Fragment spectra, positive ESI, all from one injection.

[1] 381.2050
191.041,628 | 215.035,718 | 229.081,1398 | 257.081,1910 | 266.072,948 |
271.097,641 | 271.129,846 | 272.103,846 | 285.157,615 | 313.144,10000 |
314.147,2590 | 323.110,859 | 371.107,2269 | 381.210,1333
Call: Ion formula probably C22H30NaO4+. A better scan would help confirm this. Retention time: 8.0 min.

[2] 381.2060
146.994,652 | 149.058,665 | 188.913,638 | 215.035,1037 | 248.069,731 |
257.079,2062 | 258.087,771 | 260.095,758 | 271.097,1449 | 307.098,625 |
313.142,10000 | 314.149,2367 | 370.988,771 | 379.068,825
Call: Ion formula probably C24H29O4+. Retention time: 8.0 min.
Peak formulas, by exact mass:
  314.149 C19H22O4+•
  313.142 C19H21O4+ (C5H8 lost)
  271.097 C16H15O4+
  257.079 C15H13O4+
Possible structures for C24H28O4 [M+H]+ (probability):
  Kinocoumarin, C=CC(C)(C)C1=Cc2c(c(C(C)(C)C=C)c3oc(=O)ccc3c2O)OC1(C)C 0.08
  Ponfolin, C=CC(C)(C)Oc1c2c(c(C(C)(C)C=C)c3oc(=O)ccc13)OC(C)(C)C=C2 0.08
  CC(C)=CCc1cc2c(O)c3c(c(CC=C(C)C)c2oc1=O)OC(C)(C)C=C3 0.03
  other 0.81

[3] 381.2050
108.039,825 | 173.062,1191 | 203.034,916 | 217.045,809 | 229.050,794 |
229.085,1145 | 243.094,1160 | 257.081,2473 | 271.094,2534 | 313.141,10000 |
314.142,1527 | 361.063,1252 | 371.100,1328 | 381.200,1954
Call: Ion formula probably C22H30NaO4+. A better scan would help confirm this. Retention time: 8.0 min.
Peak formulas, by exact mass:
  381.200 precursor
  313.141 C17H22NaO4+ (C5H8 lost)
  271.094 C14H16NaO4+
  229.085 C14H13O3+
  203.034 C11H7O4+

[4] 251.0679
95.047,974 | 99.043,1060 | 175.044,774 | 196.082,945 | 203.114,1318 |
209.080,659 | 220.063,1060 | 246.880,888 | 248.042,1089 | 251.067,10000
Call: The ion is C14H12NaO3+. Another ion of the same compound would help confirm this. Retention time: 8.0 min.

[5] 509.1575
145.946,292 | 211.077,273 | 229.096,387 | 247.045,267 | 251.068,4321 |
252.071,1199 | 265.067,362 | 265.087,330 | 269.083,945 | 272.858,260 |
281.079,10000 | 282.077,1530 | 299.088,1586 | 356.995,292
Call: Ion C29H26NaO7+, likely [M+Na]+ of C29H26O7; structure open. A better scan would help confirm this. Retention time: 8.0 min.
Peak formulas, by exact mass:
  299.088 C15H16NaO5+
  281.079 C15H14NaO4+
  251.068 C14H12NaO3+

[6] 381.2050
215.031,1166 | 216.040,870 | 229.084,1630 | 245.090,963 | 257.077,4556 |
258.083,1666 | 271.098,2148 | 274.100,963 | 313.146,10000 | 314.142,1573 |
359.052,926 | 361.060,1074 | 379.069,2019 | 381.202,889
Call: Ion formula probably C22H30NaO4+. A better scan would help confirm this. Retention time: 8.1 min.

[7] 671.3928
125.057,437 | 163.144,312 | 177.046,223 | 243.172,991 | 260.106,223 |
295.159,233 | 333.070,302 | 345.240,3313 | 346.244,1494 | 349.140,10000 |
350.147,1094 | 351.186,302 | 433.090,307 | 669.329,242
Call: [M+H]+ of C38H50N6O5; a weak lead is COc1ccc(C23CCC(CN(C(=O)C4CCC(OC(=O)N5CC(O)C5)CC4)c4nccc(-c5cnn(C(C)C)c5)n4)(CC2)CC3)cc1C or something close to it. A better scan would help confirm this. Retention time: 8.1 min.
Peak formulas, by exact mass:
  350.147 C15H20N5O5+
  349.140 C18H17N6O2+

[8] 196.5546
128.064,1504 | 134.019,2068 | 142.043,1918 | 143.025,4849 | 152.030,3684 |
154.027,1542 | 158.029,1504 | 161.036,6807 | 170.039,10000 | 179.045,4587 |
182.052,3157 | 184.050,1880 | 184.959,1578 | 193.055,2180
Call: No confident formula. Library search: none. Retention time: 8.1 min.

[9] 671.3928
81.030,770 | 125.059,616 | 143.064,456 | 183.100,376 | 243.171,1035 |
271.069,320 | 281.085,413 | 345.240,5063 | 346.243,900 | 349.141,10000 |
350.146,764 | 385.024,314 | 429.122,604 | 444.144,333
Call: [M+H]+ of C38H50N6O5; a weak lead is COc1ccc(C23CCC(CN(C(=O)C4CCC(OC(=O)N5CC(O)C5)CC4)c4nccc(-c5cnn(C(C)C)c5)n4)(CC2)CC3)cc1C or something close to it. A better scan would help confirm this. Retention time: 8.1 min.
Peak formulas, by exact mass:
  349.141 C18H17N6O2+
  243.171 C12H23N2O3+
  125.059 C7H9O2+

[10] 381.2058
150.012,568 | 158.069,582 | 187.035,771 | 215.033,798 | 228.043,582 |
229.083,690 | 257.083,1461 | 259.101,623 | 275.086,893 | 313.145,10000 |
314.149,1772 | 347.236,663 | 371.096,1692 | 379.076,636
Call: Ion formula probably C24H29O4+. Retention time: 8.1 min.
Peak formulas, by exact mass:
  313.145 C19H21O4+ (C5H8 lost)
  215.033 C12H7O4+

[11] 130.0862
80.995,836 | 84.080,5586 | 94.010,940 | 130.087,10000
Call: The ion is C6H12NO2+. Retention time: 8.1 min.

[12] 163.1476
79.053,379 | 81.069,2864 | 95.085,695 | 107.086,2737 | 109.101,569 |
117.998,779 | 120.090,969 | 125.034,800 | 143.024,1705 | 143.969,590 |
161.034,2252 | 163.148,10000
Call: Ion formula probably C12H19+. Retention time: 8.2 min.
Peak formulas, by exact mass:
  163.148 precursor
  109.101 C8H13+ (C4H6 lost)
  107.086 C8H11+ (C4H8 lost)
  95.085 C7H11+ (C5H8 lost)
  81.069 C6H9+ (C6H10 lost)
  79.053 C6H7+ (C6H12 lost)
Possible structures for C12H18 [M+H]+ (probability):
  discodiene, CC1CCCC2=CC=CCC21C 0.16
  2,6-dimethyl-1,2,4a,5,8,8a-hexahydronaphthalene, CC1=CCC2CC(C)C=CC2C1 0.05
  other 0.79

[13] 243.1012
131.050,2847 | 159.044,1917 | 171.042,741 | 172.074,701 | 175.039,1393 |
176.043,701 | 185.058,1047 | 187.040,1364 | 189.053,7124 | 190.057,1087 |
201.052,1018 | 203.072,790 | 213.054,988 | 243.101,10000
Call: The ion is C15H15O3+. A better scan would help confirm this. Retention time: 8.2 min.

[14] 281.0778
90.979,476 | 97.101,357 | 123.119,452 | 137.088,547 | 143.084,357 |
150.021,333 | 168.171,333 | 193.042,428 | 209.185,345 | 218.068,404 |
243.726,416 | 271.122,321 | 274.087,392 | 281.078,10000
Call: Ion formula probably C15H14NaO4+. A better scan would help confirm this. Retention time: 8.2 min.

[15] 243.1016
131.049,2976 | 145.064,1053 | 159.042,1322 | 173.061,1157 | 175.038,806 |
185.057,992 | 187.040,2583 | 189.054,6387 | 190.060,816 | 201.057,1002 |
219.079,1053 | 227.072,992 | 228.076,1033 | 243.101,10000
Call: The ion is C15H15O3+. A better scan would help confirm this. Retention time: 8.2 min.

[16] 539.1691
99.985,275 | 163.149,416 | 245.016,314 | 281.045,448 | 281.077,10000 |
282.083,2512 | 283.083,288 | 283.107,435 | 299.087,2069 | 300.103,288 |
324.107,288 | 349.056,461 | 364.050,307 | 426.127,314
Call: The ion is C30H28NaO8+. A better scan would help confirm this. Retention time: 8.2 min.
Peak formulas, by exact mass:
  281.077 C15H14NaO4+
  281.045 C16H9O5+
  163.149 C12H19+

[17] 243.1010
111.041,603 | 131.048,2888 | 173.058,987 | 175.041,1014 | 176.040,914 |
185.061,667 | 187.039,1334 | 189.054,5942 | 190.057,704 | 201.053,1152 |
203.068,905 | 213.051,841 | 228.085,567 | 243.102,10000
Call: Ion C15H15O3+, likely [M+H]+ of C15H14O3; structure open. A better scan would help confirm this. Retention time: 8.2 min.
Peak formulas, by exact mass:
  243.102 precursor
  201.053 C12H9O3+ (C3H6 lost)
  189.054 C11H9O3+ (C4H6 lost)
  187.039 C11H7O3+ (C4H8 lost)
  131.048 C9H7O+
Possible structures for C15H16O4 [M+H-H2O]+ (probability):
  Auraptenol, C=C(C)C(O)Cc1c(OC)ccc2ccc(=O)oc12 0.19
  other 0.81

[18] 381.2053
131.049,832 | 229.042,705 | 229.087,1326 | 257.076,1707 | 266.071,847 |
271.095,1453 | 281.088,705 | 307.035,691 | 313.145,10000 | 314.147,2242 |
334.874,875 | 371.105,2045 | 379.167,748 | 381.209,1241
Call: Tentative formulas, best first: C24H29O4+ (score 0.11, explains 30%). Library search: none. Retention time: 8.3 min.

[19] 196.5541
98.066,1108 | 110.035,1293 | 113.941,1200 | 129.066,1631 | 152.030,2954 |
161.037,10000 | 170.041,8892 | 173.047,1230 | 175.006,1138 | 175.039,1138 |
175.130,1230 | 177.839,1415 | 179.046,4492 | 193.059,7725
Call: No confident formula. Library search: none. Retention time: 8.3 min.

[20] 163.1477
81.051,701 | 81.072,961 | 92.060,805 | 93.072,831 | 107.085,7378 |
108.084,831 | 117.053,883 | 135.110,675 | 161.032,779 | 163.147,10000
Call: The ion is C12H19+. A better scan would help confirm this. Retention time: 8.4 min.
Peak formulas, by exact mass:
  163.147 precursor
  107.085 C8H11+ (C4H8 lost)

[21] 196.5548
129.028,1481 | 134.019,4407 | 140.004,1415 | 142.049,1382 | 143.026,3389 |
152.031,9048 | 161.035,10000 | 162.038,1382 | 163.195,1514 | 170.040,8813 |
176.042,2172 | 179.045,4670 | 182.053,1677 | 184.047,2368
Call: No confident formula. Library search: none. Retention time: 8.4 min.

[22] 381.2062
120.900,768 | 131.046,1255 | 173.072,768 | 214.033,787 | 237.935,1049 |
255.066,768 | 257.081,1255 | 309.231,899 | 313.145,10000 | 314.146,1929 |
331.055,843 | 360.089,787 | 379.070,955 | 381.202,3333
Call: Ion formula probably C24H29O4+. Retention time: 8.4 min.
Peak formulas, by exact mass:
  381.202 precursor
  313.145 C19H21O4+ (C5H8 lost)
  257.081 C15H13O4+
  255.066 C15H11O4+

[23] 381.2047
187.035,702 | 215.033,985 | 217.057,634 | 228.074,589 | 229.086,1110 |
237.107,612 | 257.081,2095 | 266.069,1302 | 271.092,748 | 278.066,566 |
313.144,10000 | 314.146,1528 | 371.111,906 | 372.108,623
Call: Ion C24H29O4+, likely [M+H]+ of C24H28O4; structure open. A better scan would help confirm this. Retention time: 8.5 min.
Peak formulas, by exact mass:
  313.144 C19H21O4+ (C5H8 lost)
  257.081 C15H13O4+
  229.086 C14H13O3+
  215.033 C12H7O4+
Possible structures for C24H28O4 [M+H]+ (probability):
  Ponfolin, C=CC(C)(C)Oc1c2c(c(C(C)(C)C=C)c3oc(=O)ccc13)OC(C)(C)C=C2 0.34
  Clausarin, C=CC(C)(C)c1cc2c(O)c3c(c(C(C)(C)C=C)c2oc1=O)OC(C)(C)C=C3 0.04
  other 0.62

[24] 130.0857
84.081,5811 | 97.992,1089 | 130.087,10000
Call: Ion C6H12NO2+, likely [M+H]+ of C6H11NO2; structure open. A better scan would help confirm this. Retention time: 8.5 min.
Peak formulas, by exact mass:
  130.087 precursor
  84.081 C5H10N+ (CH2O2 lost)
Possible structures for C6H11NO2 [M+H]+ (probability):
  cycloleucine, NC1(C(=O)O)CCCC1 0.23
  other 0.77

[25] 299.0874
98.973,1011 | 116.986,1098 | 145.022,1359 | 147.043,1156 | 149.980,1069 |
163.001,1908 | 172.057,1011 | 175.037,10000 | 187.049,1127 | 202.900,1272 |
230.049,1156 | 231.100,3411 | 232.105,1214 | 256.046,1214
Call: Ion formula probably C15H16NaO5+. A better scan would help confirm this. Retention time: 8.5 min.

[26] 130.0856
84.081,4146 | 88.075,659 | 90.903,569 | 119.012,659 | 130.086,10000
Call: Ion formula probably C6H12NO2+. Retention time: 8.5 min.
Peak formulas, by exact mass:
  130.086 precursor
  88.075 C4H10NO+ (C2H2O lost)
  84.081 C5H10N+ (CH2O2 lost)

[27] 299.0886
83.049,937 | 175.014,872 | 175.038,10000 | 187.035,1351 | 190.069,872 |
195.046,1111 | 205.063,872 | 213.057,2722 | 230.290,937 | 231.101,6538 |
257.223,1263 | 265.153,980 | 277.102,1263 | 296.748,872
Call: Ion formula probably C15H16NaO5+. A better scan would help confirm this. Retention time: 8.5 min.

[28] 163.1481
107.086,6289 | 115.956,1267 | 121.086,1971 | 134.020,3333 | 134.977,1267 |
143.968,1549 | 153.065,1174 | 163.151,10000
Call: Precursor loses C4H8 to 107.086. No confident formula. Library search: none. Retention time: 8.5 min.

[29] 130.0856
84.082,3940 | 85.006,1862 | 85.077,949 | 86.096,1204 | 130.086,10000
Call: Ion formula probably C6H12NO2+. A better scan would help confirm this. Retention time: 8.5 min.

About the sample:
MS platform: maXis 4G
Run type: blank
Method: maXis 4G LC-MS
Project: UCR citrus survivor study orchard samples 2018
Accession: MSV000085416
